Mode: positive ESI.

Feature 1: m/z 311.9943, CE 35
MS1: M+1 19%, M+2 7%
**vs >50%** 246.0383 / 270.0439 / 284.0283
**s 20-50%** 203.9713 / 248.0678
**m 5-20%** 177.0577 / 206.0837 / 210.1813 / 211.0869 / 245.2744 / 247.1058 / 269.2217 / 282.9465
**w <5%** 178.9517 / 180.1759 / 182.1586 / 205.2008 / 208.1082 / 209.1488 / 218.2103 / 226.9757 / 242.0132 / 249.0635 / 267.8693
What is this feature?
Reads as inorganic or metal-containing ion. This scan alone may not settle the call. Elutes at 2.4 min.

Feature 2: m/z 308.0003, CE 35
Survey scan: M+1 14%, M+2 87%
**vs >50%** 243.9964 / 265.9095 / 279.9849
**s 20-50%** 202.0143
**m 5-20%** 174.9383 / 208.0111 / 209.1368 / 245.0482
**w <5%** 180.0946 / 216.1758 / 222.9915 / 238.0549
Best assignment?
Reads as inorganic or metal-containing ion. This scan alone may not settle the call. Elutes at 2.4 min.

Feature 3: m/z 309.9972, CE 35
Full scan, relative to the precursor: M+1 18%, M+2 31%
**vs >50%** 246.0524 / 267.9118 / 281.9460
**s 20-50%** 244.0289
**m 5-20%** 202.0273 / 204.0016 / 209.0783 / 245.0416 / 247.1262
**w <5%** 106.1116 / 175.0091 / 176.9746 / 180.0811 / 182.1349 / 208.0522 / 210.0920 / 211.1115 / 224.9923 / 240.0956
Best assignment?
Reads as inorganic or metal-containing ion. This scan alone may not settle the call. Elutes at 2.4 min.

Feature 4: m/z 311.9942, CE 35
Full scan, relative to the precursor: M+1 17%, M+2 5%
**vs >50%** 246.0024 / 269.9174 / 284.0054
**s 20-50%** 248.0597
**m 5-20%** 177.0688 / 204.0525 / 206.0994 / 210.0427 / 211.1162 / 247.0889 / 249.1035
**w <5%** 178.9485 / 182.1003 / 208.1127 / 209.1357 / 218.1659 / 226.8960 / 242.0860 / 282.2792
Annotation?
Reads as inorganic or metal-containing ion. This scan alone may not settle the call. Elutes at 2.4 min.

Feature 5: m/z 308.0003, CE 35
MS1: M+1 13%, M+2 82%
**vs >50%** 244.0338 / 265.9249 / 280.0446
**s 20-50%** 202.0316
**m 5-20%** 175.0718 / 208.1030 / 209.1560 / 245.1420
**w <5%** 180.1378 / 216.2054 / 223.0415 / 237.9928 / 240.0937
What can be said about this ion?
Reads as inorganic or metal-containing ion. This scan alone may not settle the call. Elutes at 2.5 min.

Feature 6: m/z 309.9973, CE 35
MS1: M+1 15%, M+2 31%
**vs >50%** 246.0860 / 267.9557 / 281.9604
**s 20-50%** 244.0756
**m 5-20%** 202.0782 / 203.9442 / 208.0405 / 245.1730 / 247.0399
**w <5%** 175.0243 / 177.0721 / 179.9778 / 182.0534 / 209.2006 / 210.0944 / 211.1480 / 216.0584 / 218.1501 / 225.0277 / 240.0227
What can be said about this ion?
Reads as inorganic or metal-containing ion. This scan alone may not settle the call. Elutes at 2.5 min.

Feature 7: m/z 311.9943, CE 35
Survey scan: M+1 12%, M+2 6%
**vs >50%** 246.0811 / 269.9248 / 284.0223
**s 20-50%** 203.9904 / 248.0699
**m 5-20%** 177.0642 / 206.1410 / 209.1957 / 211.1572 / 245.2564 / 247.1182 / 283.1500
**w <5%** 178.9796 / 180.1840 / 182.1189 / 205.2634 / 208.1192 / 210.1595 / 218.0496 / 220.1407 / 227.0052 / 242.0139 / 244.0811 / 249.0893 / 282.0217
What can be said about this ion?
Reads as inorganic or metal-containing ion. This scan alone may not settle the call. Elutes at 2.5 min.

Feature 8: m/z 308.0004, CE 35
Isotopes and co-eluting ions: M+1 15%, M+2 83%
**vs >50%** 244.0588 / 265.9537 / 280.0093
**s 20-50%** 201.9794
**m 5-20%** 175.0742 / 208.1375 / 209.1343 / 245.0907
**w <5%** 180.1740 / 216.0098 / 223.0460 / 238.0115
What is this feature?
Reads as inorganic or metal-containing ion. This scan alone may not settle the call. Elutes at 2.5 min.

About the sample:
Species named by the depositors: Brassica oleracea var. capitata
Mass spectrometer: LTQ-FT (Thermo Fisher Scientific)
Sample: cultivar: Satsukiou; organism: Brassica oleracea var. capitata; tissue: leaf
Study: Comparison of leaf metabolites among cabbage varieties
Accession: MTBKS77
